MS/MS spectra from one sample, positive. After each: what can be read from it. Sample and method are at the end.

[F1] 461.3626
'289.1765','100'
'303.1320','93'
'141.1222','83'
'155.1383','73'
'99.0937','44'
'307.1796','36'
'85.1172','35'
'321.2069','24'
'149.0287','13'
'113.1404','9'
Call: Best ion formula, uncertain: C29H49O4+. This scan alone may not settle the call. Some main peaks are unassigned, so the spectrum may be mixed. Retention 1016 s.

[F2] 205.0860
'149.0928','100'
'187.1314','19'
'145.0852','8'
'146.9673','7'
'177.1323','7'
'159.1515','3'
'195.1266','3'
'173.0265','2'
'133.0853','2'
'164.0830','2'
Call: Ion formula C12H13O3+; adduct and structure open. This scan alone may not settle the call. Some main peaks are unassigned, so the spectrum may be mixed. Retention 1030 s.

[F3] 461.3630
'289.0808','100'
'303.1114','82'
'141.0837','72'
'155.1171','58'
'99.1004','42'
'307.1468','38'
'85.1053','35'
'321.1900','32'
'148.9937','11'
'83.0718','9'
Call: Ion formula C29H49O4+; adduct and structure open. This scan alone may not settle the call. Some main peaks are unassigned, so the spectrum may be mixed. Retention 1058 s.

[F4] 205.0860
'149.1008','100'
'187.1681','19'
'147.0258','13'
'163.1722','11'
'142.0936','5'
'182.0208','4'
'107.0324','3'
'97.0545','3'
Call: Ion formula C12H13O3+; adduct and structure open. This scan alone may not settle the call. Some main peaks are unassigned, so the spectrum may be mixed. Retention 1009 s.

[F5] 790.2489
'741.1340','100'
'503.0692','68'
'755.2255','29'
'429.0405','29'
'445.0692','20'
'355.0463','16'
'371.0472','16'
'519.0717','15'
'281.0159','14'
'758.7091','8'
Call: Reads as siloxane background ion. This scan alone may not settle the call. Retention 1023 s.

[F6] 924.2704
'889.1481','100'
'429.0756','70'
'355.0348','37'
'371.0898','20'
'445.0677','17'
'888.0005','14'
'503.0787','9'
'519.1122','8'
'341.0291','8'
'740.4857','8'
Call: Reads as siloxane background ion. This scan alone may not settle the call. Retention 1048 s.

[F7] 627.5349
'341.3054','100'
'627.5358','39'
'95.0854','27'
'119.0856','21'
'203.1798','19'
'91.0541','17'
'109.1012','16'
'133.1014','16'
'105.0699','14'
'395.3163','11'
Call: Best ion formula, uncertain: C41H71O4+. Retention 1012 s.

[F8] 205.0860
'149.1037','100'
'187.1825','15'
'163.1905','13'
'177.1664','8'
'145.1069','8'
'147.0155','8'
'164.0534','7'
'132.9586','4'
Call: Best ion formula, uncertain: C12H13O3+. This scan alone may not settle the call. Some main peaks are unassigned, so the spectrum may be mixed. Retention 1065 s.

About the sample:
Organism: Homo sapiens
Instrument: LTQ Velos ETD
This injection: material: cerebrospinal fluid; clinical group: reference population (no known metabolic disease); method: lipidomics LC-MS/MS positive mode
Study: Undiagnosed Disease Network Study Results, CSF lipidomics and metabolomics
